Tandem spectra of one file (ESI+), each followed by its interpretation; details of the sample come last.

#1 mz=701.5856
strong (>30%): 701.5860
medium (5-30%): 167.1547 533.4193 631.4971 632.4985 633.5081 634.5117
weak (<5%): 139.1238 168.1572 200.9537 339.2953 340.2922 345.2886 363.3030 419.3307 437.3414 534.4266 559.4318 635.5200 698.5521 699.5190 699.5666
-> Small ions: 167.1547 C10H19N2+, 139.1238 C8H15N2+. Formula: undetermined. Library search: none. It comes off at 10.9 min.

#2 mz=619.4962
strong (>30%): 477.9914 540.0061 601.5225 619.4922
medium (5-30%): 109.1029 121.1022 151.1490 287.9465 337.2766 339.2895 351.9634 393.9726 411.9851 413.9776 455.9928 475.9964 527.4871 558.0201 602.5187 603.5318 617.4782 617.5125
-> Small ions: 151.1490 C11H19+, 121.1022 C9H13+. Formula: undetermined. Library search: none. It comes off at 11.0 min.

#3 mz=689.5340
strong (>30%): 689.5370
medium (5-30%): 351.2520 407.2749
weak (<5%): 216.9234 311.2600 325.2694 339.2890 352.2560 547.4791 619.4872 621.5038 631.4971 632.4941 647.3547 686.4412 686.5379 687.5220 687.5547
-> Ion formula probably C40H74NaO7+. It comes off at 11.0 min.

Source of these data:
Source given for the study: food metagenome
MS platform: maXis
Sample metadata: method: C18 RP-UHPLC, positive ESI, maXis Impact; extract: ethanol-water (19:1); material: ground meat; strain: conventional ground beef
Project: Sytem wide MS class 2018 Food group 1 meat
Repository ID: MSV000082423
